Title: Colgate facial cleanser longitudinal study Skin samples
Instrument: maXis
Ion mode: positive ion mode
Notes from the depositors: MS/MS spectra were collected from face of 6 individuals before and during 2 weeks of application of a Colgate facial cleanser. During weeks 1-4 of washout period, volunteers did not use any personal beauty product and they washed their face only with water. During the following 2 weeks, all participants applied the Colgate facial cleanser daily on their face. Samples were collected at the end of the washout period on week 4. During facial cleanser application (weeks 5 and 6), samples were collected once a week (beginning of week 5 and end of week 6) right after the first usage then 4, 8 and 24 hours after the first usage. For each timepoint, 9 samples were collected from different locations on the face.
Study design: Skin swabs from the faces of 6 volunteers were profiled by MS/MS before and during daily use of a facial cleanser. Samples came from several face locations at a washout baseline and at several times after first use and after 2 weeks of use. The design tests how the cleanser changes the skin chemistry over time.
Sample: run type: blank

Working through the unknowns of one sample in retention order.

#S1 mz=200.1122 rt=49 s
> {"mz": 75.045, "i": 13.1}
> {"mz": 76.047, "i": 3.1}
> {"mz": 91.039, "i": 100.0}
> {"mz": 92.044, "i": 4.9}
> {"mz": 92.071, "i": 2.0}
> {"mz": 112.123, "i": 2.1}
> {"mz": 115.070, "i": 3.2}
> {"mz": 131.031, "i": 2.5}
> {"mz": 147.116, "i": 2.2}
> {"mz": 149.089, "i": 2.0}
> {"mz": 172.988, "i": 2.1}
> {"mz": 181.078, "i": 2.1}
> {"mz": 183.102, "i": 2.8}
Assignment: Ion formula probably C6H18NO6+. A better scan would help confirm this.
Peak assignments: 75.045 = C3H7O2+; 91.039 = C3H7O3+

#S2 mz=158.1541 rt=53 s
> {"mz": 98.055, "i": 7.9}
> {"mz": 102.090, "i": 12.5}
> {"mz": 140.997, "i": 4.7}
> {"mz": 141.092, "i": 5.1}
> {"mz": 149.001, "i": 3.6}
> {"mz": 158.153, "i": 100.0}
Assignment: C9H20NO+; most likely C9H19NO as [M+H]+. No structure assigned.

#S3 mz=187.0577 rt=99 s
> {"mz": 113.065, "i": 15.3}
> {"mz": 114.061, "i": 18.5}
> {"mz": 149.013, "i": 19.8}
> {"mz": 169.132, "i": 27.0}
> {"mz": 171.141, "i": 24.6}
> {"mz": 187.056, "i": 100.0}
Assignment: Ion formula probably C6H12NaO5+. Another ion of the same compound would help confirm this.

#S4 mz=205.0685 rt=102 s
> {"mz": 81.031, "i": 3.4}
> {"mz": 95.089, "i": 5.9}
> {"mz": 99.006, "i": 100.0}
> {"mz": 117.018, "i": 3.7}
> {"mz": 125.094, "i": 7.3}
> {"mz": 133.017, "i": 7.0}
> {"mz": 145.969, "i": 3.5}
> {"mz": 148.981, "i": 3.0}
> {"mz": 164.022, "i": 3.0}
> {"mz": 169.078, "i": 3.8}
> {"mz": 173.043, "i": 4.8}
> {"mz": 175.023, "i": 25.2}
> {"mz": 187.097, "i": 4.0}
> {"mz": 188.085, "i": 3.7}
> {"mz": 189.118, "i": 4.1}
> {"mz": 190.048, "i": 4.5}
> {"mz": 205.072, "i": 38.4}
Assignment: Ion formula probably C6H14NaO6+. A better scan would help confirm this.
Peak assignments: 99.006 = C2H4NaO3+

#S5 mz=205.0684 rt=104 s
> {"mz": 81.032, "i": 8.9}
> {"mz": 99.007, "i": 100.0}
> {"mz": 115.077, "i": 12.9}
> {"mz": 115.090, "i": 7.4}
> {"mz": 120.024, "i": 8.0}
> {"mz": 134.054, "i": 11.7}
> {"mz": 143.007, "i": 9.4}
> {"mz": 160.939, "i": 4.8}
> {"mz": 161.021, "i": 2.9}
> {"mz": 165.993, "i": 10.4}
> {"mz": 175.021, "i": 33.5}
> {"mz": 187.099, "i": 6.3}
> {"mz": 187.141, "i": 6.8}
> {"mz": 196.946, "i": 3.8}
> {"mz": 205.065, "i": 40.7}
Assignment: Ion formula probably C6H14NaO6+. A better scan would help confirm this.
Peak assignments: 81.032 = C3H6NaO+; 99.007 = C4H3O3+; 175.021 = C4H8NaO6+

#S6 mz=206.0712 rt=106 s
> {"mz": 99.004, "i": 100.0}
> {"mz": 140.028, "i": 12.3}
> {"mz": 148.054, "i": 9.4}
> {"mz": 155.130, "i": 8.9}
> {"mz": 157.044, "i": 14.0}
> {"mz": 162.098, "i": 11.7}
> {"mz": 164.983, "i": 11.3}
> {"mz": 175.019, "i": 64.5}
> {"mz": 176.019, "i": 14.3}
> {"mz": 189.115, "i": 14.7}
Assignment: Ion formula probably C6H14NaO6+. The selected precursor is its M+1 isotope peak.

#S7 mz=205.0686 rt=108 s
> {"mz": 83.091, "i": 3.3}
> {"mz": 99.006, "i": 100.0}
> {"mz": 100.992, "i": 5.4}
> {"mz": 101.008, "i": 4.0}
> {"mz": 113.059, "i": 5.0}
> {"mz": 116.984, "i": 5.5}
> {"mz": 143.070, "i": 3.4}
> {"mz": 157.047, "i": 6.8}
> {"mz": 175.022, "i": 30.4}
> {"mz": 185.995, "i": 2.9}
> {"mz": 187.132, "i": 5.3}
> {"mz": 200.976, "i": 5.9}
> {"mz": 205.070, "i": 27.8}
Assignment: Ion formula probably C6H14NaO6+. A better scan would help confirm this.
Peak assignments: 113.059 = C6H9O2+; 157.047 = C5H10NaO4+; 175.022 = C4H8NaO6+; 205.070 = C6H14NaO6+ precursor

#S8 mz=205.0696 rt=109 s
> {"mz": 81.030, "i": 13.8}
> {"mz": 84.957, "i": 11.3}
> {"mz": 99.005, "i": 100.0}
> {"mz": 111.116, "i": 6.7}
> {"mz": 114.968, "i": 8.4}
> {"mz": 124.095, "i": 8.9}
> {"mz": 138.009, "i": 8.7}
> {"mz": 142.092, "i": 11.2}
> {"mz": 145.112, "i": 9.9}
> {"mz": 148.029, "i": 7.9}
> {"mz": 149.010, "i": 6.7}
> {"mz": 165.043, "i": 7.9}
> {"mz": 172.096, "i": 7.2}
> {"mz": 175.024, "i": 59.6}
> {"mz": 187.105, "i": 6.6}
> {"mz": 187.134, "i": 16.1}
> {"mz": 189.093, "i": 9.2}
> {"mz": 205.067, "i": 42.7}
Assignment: Ion formula probably C6H14NaO6+. A better scan would help confirm this.
Peak assignments: 81.030 = C3H6NaO+; 99.005 = C2H4NaO3+; 205.067 = C6H14NaO6+ precursor

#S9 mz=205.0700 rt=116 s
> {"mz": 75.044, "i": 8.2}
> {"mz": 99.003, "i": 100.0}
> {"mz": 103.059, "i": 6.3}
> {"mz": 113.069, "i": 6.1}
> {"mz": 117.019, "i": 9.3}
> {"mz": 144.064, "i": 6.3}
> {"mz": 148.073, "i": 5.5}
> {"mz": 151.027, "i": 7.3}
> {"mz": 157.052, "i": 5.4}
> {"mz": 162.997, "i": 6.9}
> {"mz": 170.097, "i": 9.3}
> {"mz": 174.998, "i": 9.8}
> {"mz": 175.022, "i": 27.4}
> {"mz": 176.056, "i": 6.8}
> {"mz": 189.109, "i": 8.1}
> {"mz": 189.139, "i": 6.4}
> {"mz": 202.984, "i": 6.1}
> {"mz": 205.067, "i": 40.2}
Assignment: Small ions: 75.044 C3H7O2+.

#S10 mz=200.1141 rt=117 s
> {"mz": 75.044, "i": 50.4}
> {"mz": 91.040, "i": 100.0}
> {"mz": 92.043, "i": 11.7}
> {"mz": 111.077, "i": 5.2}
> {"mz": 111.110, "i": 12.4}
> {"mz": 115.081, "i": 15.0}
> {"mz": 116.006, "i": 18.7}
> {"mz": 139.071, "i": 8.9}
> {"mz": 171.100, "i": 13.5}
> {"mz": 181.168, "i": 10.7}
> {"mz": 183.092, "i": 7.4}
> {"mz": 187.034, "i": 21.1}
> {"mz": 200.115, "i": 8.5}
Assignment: C6H18NO6+; most likely C6H14O6 as [M+NH4]+. No structure assigned. A better scan would help confirm this.
Peak assignments: 75.044 = C3H7O2+; 91.040 = C3H7O3+
Candidates for C6H14O6 [M+NH4]+, with the chance of each: dimethoxymethylperoxy(dimethoxy)methane, COC(OC)OOC(OC)OC (11%); 2-hydroperoxy-2-(2-hydroperoxypropan-2-ylperoxy)propane, CC(C)(OO)OOC(C)(C)OO (9%); none of these (80%)

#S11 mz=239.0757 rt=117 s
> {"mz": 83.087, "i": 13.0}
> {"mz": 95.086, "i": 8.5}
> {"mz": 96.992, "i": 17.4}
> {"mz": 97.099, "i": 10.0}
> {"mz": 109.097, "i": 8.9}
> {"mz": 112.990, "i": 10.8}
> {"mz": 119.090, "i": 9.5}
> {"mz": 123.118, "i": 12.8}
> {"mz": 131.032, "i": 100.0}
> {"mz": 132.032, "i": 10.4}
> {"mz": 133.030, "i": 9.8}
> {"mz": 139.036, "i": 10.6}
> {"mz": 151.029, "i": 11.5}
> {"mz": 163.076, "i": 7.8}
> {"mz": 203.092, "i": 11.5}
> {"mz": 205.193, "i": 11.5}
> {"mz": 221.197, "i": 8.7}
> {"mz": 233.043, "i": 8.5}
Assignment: Ion formula probably C10H9F2N4O+. A better scan would help confirm this.

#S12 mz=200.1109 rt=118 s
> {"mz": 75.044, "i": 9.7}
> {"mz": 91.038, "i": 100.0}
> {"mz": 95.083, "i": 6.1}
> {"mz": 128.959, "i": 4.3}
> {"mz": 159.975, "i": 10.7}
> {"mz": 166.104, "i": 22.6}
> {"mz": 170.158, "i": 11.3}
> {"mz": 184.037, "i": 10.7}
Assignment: Ion formula probably C6H18NO6+. A better scan would help confirm this.
Peak assignments: 75.044 = C3H7O2+; 91.038 = C3H7O3+
Candidates for C6H14O6 [M+NH4]+, with the chance of each: dimethoxymethylperoxy(dimethoxy)methane, COC(OC)OOC(OC)OC (7%); 2-hydroperoxy-2-(2-hydroperoxypropan-2-ylperoxy)propane, CC(C)(OO)OOC(C)(C)OO (5%); none of these (88%)

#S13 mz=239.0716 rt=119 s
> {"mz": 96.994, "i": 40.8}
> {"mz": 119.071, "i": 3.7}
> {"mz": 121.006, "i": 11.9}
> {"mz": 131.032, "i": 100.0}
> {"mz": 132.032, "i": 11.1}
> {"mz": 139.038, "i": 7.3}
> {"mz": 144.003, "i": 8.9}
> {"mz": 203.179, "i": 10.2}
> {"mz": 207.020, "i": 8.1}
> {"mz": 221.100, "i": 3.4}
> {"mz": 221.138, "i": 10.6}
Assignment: Ion formula probably C10H9F2N4O+. A better scan would help confirm this. Some main peaks are unassigned, so the spectrum may be mixed.

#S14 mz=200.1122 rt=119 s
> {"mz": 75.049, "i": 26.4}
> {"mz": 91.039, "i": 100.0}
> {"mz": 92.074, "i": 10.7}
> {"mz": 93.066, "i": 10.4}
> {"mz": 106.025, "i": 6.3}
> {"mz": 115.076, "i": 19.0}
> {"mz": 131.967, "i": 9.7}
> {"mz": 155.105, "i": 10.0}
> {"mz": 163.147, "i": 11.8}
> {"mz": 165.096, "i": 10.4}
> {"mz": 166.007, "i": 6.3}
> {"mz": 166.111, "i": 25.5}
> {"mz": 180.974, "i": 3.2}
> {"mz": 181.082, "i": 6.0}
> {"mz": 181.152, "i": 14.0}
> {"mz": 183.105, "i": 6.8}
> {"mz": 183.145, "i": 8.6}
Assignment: Ion formula C6H18NO6+; adduct and structure open. A better scan would help confirm this.

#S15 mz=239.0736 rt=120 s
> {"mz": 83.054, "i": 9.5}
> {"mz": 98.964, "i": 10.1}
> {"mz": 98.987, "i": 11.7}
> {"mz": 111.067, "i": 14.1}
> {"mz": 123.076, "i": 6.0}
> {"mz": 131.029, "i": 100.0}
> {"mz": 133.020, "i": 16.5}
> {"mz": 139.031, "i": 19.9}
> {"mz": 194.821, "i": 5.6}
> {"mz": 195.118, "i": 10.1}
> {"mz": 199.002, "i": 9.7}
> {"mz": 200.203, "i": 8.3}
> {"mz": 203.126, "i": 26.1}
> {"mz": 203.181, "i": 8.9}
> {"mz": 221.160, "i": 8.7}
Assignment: Ion formula probably C10H9F2N4O+.
Peak assignments: 139.031 = C6H4FN2O+
